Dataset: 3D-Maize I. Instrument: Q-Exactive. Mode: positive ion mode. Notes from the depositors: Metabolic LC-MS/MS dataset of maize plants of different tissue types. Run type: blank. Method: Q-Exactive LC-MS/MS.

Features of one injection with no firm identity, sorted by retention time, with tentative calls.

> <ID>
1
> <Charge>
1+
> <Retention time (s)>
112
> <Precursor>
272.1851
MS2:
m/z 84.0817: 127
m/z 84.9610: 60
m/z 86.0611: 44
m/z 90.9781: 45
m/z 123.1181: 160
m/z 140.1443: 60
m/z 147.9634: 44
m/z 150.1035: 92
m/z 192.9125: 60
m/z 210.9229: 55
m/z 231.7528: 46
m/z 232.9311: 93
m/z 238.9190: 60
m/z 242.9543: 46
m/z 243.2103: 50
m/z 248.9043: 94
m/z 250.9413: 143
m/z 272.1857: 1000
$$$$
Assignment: Ion formula probably C14H26NO4+.

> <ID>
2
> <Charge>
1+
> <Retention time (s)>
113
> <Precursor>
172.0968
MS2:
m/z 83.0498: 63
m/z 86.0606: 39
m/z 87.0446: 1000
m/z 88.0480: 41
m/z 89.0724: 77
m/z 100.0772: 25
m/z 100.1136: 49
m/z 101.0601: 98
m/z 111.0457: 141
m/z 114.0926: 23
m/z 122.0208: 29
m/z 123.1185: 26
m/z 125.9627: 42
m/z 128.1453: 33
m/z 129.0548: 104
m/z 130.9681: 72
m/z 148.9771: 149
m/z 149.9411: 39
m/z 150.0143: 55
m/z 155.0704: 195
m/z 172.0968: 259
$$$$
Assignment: Ion formula probably C8H14NO3+. This scan alone may not settle the call. (p = 0.78).
Fragment ions: 172.0968 C8H14NO3+ (precursor); 155.0704 C8H11O3+ (NH3 lost); 129.0548 C6H9O3+ (C2H5N lost); 101.0601 C5H9O2+ (C3H5NO lost); 87.0446 C4H7O2+ (C4H7NO lost); 83.0498 C5H7O+ (C3H7NO2 lost)

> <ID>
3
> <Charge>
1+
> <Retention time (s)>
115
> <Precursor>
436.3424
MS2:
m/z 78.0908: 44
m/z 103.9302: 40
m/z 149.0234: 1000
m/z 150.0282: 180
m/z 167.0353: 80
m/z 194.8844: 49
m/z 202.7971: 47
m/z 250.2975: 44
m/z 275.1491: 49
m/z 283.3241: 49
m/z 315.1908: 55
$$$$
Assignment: Composition C26H46NO4+; not identified further. This scan alone may not settle the call. (p = 0.91).
Candidates for C26H42O4 [M+NH4]+, with the chance of each: Dinonyl phthalate, CCCCCCCCCOC(=O)c1ccccc1C(=O)OCCCCCCCCC (0.24); 2-octadecoxycarbonylbenzoic acid, CCCCCCCCCCCCCCCCCCOC(=O)c1ccccc1C(=O)O (0.05); 2-(16-methylheptadecan-7-yloxycarbonyl)benzoic acid, CCCCCCC(CCCCCCCCC(C)C)OC(=O)c1ccccc1C(=O)O (0.04); Octyl decyl phthalate, CCCCCCCCCCOC(=O)c1ccccc1C(=O)OCCCCCCCC (0.03); 2-(16-methylheptadecan-5-yloxycarbonyl)benzoic acid, CCCCC(CCCCCCCCCCC(C)C)OC(=O)c1ccccc1C(=O)O (0.03); none of these (0.61)
Fragment ions: 167.0353 C8H7O4+; 149.0234 C8H5O3+
